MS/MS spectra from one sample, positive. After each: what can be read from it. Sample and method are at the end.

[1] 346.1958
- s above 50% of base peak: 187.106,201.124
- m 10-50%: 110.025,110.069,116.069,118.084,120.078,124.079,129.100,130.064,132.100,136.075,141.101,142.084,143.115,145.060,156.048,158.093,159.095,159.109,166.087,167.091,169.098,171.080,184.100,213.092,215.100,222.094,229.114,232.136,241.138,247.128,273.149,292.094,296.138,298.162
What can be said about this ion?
Small ions: 116.069 C5H10NO2+. Tentative formulas, best first: C15H28N3O6+ 0.11. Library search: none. tR 2.9 min.

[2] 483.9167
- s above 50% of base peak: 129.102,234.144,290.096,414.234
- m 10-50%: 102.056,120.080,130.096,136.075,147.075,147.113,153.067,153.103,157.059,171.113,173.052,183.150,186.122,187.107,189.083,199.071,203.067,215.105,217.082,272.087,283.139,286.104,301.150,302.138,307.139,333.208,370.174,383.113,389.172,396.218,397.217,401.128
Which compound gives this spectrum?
Small ions: 130.096 C5H12N3O+, 120.080 C8H10N+, 102.056 C4H8NO2+. No formula scored well. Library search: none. tR 3.0 min.

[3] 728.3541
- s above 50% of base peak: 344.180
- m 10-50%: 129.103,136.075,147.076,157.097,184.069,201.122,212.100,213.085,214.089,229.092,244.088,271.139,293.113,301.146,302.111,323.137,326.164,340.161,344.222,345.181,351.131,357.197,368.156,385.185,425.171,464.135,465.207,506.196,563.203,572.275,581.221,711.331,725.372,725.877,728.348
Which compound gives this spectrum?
Losses from the precursor: NH3 to 711.331. Tentative formulas, best first: C34H54N3O14+ 0.11. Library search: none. tR 3.0 min.

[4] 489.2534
- s above 50% of base peak: 199.179 [C11H23N2O+]
- m 10-50%: 130.050 [C5H8NO3+],141.067 [C6H9N2O2+],141.100 [C7H13N2O+],145.063,148.058,156.073,157.060 [C6H9N2O3+],167.080 [C8H11N2O2+],169.095,181.059 [C8H9N2O3+],185.057,185.089,198.132,199.067,199.107 [C9H15N2O3+],200.182,201.130,202.081 [C7H12N3O4+],203.103 [C8H15N2O4+],205.098 [C11H13N2O2+],217.081 [C8H13N2O5+],217.134 [C13H17N2O+],227.104,227.173 [C12H23N2O2+],231.097 [C9H15N2O5+],237.131,245.125,263.085,272.160 [C12H22N3O4+],343.214,346.123 [C13H20N3O8+],369.154 [C18H25O8+],406.076,457.185,480.211
Identity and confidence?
Ion formula probably C21H37N4O9+. The call may need more than this one scan. (p = 0.68). tR 2.7 min.

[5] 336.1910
- s above 50% of base peak: 110.071 [C5H8N3+],120.080 [C8H10N+],166.084
- m 10-50%: 95.061 [C5H7N2+],103.055 [C8H7+],111.093 [C6H11N2+],112.083,129.102 [C6H13N2O+],132.102 [C6H14NO2+],136.079,138.088 [C3H12N3O3+],140.080 [C6H10N3O+],143.118 [C7H15N2O+],144.076 [C5H10N3O2+],147.114 [C6H15N2O2+],149.061 [C9H9O2+],157.106,158.093,159.089,161.043,167.090,169.006,175.090,177.028 [C8H5N2O3+],181.100 [C14H13+],191.117 [C11H15N2O+],225.083,228.099 [C14H14NO2+],235.109,236.131,237.127,250.073,253.175,269.124,275.130,286.145
Best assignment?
Ion formula probably C17H26N3O4+. (p = 0.56). tR 3.2 min.
Candidates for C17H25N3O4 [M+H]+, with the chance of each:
  Gly-Leu-Phe, CC(C)CC(NC(=O)CN)C(=O)NC(Cc1ccccc1)C(=O)O, p=0.34
  something else, p=0.66

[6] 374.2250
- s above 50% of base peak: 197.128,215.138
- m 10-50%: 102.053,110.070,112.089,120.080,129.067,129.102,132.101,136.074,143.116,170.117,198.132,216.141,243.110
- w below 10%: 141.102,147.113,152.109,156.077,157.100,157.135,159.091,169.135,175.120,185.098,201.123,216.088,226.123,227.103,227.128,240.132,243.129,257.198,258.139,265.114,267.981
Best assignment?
Small ions: 169.135 C9H17N2O+, 102.053 C4H8NO2+. No formula scored well. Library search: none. tR 3.3 min.

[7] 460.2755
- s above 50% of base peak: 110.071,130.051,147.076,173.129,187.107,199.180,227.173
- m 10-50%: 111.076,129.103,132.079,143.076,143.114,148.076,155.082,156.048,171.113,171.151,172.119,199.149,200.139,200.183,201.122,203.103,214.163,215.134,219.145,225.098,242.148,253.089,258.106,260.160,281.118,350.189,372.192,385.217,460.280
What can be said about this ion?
Small ions: 129.103 C6H13N2O+. No formula scored well. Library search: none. tR 2.9 min.

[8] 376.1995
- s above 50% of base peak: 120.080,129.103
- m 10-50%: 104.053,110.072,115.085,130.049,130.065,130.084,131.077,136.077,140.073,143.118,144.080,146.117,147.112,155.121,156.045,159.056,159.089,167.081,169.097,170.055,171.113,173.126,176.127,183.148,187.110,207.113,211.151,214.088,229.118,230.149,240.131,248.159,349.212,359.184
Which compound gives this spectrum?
Small ions: 143.118 C7H15N2O+, 129.103 C6H13N2O+, 120.080 C8H10N+, 115.085 C5H11N2O+. No formula scored well. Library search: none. tR 3.1 min.

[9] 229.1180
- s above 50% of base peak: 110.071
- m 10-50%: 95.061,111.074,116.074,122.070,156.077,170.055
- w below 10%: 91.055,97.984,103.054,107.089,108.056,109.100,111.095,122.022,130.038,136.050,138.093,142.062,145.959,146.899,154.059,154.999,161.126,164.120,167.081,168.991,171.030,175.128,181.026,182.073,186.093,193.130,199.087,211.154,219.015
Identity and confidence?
Small ions: 103.054 C8H7+, 95.061 C5H7N2+, 91.055 C7H7+. Tentative formulas, best first: C10H17N2O4+ 0.17. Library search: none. tR 3.0 min.

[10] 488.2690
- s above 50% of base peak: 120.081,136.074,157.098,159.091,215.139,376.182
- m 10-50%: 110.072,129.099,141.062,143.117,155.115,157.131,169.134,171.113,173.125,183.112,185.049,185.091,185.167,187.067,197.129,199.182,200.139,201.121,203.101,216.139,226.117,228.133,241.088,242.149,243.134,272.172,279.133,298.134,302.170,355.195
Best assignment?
Small ions: 120.081 C8H10N+. No formula scored well. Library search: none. tR 3.1 min.

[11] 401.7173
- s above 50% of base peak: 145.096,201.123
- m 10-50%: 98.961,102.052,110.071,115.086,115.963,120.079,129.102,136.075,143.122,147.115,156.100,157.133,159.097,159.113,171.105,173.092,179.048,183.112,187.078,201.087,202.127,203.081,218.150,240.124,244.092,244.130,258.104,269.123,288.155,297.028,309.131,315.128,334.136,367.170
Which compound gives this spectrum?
Small ions: 145.096 C6H13N2O2+, 115.086 C5H11N2O+. No formula scored well. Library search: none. tR 2.9 min.

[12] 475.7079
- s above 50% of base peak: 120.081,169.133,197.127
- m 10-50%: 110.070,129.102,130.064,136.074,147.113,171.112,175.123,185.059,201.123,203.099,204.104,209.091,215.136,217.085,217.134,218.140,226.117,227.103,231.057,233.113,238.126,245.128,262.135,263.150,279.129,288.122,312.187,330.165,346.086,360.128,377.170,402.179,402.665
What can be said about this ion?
Small ions: 120.081 C8H10N+. No formula scored well. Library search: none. tR 3.1 min.

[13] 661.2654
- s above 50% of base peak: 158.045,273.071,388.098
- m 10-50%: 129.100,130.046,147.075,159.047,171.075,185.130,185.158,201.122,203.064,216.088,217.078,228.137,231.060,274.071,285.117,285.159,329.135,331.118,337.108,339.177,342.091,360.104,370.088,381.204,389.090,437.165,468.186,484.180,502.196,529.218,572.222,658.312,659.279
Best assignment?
Small ions: 147.075 C5H11N2O3+. Tentative formulas, best first: C41H38N2NaO5+ 0.13. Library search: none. tR 3.1 min.

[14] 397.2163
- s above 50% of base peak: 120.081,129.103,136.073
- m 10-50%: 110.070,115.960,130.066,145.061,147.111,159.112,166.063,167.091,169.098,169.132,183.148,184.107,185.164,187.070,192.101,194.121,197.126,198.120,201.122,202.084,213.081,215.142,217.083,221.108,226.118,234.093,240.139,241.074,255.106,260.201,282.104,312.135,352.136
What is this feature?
Small ions: 147.111 C6H15N2O2+, 130.066 C9H8N+, 129.103 C6H13N2O+, 120.081 C8H10N+. No formula scored well. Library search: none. tR 3.2 min.

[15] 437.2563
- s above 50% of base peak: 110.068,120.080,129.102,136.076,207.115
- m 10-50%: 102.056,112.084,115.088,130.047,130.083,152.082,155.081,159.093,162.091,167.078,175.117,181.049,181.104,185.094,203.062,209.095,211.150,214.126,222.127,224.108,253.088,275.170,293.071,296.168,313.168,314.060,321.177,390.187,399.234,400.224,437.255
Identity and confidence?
Small ions: 136.076 C8H10NO+, 102.056 C4H8NO2+. No formula scored well. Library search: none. tR 3.1 min.

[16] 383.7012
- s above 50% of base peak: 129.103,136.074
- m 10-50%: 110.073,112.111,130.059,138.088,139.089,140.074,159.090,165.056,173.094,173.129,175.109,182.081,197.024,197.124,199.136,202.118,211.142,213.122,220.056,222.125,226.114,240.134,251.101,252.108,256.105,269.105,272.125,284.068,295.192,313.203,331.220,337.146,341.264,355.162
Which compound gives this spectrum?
Small ions: 129.103 C6H13N2O+, 112.111 C7H14N+. No formula scored well. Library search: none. tR 2.7 min.

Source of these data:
Organism or sample type: Mus musculus
Instrument: maXis
Preparation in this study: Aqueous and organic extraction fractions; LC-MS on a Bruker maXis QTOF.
Extract: aqueous
Study: Mouse dataset
Repository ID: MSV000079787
